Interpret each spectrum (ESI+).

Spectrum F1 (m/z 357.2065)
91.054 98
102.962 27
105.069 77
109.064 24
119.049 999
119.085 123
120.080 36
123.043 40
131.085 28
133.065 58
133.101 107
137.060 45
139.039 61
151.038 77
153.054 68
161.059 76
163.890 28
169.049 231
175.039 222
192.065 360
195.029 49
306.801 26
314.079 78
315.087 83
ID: Tentative composition C22H29O4+. It comes off at 530 s.

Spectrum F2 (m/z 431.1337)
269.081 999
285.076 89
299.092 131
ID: Precursor loses C6H10O5 to 269.081. Main product ions: 285.076 C16H13O5+, 269.081 C16H13O4+. [M+H]+ of C22H22O9; a weak lead is Ononin, COc1ccc(-c2coc3cc(OC4OC(CO)C(O)C(O)C4O)ccc3c2=O)cc1 or something close to it. It comes off at 532 s.
Ranked candidates for C22H22O9 [M+H]+: Ononin, COc1ccc(-c2coc3cc(OC4OC(CO)C(O)C(O)C4O)ccc3c2=O)cc1 (0.26) | not listed (0.74)

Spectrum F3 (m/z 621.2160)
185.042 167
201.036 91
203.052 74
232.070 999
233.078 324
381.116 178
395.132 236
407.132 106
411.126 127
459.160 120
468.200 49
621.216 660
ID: Precursor loses C6H10O5 to 459.160. [M+Na]+ of C28H38O14; a weak lead is COc1cc(C(O)C(COC2OC(CO)C(O)C(O)C2O)Oc2c(OC)cc(C=CCO)cc2OC)cc(OC)c1O or something close to it. Class: Lignan glycosides. It comes off at 532 s.
Ranked candidates for C28H38O14 [M+Na]+: COc1cc(C(O)C(COC2OC(CO)C(O)C(O)C2O)Oc2c(OC)cc(C=CCO)cc2OC)cc(OC)c1O (0.14) | not listed (0.86)

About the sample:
Organism or sample type: Sorghum bicolor
Acquired on: Orbitrap Fusion
Study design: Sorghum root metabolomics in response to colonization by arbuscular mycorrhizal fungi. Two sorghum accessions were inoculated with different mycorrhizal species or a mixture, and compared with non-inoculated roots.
Run details: method: HSS T3 reversed-phase LC, positive ESI, Orbitrap Fusion; material: root; strain: accession PI29
Study: Sorghum Root Metabolomics
Keywords: Sorghum, root, plant
Accession: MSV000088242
